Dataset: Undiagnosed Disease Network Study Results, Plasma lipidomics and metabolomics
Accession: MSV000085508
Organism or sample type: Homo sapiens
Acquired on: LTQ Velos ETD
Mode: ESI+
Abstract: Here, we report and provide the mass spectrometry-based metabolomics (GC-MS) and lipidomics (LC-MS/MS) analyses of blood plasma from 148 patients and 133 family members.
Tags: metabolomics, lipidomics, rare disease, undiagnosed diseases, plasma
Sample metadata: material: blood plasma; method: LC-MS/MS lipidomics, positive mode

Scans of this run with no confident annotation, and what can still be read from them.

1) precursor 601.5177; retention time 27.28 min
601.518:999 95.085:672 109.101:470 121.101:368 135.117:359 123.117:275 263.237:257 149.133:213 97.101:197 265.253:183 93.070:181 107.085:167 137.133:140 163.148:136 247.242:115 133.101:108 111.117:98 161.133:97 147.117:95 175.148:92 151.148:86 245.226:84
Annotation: Best ion formula, uncertain: C39H69O4+. Confidence 0.85.

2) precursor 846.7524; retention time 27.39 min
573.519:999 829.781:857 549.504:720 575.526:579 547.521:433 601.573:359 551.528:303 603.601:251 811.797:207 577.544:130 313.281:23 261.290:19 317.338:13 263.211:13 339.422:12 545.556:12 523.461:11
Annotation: Composition C53H100NO6+; not identified further. This scan alone may not settle the call.

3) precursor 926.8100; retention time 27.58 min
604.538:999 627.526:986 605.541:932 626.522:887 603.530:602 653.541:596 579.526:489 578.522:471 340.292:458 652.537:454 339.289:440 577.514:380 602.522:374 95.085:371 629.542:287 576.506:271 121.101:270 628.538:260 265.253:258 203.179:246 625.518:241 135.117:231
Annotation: Composition C59H106NO6+; not identified further. The selected precursor is its M+2 isotope peak.

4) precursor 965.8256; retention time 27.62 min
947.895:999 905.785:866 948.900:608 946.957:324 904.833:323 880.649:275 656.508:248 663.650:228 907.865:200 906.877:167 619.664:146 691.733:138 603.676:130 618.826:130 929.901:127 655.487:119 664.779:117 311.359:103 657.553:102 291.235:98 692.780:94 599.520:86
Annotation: Best ion formula, uncertain: C61H109N2O6+. This ion alone may not settle the call.

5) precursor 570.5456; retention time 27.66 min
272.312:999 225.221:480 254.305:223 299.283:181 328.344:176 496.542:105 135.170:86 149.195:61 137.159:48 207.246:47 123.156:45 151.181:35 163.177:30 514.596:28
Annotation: Best ion formula, uncertain: C35H72NO4+. This scan alone may not settle the call.

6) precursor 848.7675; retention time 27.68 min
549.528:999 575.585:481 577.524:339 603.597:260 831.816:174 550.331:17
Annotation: Composition C53H102NO6+; not identified further. This scan alone may not settle the call.

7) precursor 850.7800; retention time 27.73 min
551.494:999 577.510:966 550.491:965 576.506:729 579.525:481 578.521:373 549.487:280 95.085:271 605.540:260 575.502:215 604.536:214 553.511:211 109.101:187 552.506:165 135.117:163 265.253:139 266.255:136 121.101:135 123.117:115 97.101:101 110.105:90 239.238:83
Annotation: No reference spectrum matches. Formula: undetermined. Fragments with one fitting formula: 135.117 C10H15+, 123.117 C9H15+, 121.101 C9H13+, 109.101 C8H13+, 95.085 C7H11+.

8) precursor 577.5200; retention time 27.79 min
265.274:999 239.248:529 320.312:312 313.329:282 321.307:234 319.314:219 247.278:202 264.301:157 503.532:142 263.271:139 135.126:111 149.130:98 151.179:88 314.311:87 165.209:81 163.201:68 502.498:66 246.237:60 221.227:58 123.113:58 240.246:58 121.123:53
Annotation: Composition C37H69O4+; not identified further. This scan alone may not settle the call.

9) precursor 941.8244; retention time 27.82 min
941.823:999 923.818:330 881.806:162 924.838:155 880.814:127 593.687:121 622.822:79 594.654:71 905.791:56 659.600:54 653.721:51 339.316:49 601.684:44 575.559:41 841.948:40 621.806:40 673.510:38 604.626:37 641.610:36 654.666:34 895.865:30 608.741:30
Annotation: Best ion formula, uncertain: C59H109N2O6+. This ion alone may not settle the call. Confidence 0.88.

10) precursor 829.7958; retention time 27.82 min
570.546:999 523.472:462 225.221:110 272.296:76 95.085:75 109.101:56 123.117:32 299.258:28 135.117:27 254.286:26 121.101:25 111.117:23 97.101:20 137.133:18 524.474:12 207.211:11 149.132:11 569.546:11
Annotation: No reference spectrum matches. Formula: undetermined. Fragments with one fitting formula: 109.101 C8H13+, 95.085 C7H11+.

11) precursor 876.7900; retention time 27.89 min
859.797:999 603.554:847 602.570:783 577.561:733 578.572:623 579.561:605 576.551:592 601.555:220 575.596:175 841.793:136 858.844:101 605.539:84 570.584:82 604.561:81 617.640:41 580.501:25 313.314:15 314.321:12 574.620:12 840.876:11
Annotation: Best ion formula, uncertain: C55H104NO6+. The selected precursor is its M+2 isotope peak.

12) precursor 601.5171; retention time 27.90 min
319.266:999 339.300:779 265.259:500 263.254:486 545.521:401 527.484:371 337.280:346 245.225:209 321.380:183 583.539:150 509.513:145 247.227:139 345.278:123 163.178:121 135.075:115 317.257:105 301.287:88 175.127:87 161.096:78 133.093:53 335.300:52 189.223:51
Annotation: Best ion formula, uncertain: C39H69O4+.

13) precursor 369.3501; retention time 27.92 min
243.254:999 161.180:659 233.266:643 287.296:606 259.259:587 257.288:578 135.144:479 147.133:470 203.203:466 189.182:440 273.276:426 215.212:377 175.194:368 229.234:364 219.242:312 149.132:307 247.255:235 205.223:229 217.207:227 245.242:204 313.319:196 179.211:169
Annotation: Best ion formula, uncertain: C27H45+. This scan alone may not settle the call. Some main peaks are unassigned, so the spectrum may be mixed.

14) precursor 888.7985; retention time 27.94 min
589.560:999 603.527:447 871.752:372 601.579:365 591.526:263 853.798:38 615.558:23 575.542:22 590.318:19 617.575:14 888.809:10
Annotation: Best ion formula, uncertain: C56H106NO6+.

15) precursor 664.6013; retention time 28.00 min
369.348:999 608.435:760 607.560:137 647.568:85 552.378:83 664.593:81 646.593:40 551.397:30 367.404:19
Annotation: Best ion formula, uncertain: C45H78NO2+. This scan alone may not settle the call. Some main peaks are unassigned, so the spectrum may be mixed.

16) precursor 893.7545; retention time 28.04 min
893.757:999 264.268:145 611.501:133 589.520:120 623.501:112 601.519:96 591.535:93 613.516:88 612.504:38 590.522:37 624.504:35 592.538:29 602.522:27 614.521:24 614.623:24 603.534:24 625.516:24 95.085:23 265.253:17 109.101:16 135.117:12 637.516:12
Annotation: Composition C56H102NaO6+; not identified further. Class: Glycerolipids. Confidence 0.96.

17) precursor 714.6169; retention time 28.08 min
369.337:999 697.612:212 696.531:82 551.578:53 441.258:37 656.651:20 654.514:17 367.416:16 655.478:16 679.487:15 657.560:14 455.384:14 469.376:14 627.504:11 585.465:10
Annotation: Best ion formula, uncertain: C49H80NO2+. This scan alone may not settle the call. Confidence 0.70.

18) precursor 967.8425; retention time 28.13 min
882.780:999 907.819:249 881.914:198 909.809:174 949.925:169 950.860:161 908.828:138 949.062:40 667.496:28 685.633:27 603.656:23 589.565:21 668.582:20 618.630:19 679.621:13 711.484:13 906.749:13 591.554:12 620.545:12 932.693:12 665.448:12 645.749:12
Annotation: Best ion formula, uncertain: C61H111N2O6+. This ion alone may not settle the call.

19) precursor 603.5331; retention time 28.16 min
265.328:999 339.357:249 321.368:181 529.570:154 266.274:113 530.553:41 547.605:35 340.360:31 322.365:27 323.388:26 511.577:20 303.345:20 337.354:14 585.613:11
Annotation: Best ion formula, uncertain: C39H71O4+. This scan alone may not settle the call. Some main peaks are unassigned, so the spectrum may be mixed.

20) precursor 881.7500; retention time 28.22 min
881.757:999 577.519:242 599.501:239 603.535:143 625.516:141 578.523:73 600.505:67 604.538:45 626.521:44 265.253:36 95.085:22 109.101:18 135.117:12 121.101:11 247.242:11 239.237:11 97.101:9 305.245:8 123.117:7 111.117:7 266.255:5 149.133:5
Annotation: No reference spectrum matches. Formula: undetermined. Fragments with one fitting formula: 135.117 C10H15+, 109.101 C8H13+, 95.085 C7H11+.

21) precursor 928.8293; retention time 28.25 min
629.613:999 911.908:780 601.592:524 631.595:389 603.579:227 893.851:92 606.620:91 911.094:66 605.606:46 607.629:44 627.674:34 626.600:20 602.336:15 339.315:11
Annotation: Composition C59H110NO6+; not identified further. This scan alone may not settle the call.

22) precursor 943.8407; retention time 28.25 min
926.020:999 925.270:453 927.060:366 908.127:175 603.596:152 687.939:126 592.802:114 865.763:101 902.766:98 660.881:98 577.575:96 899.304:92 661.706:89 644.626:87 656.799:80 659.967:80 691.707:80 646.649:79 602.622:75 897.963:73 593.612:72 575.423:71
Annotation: Best ion formula, uncertain: C59H111N2O6+. This ion alone may not settle the call.
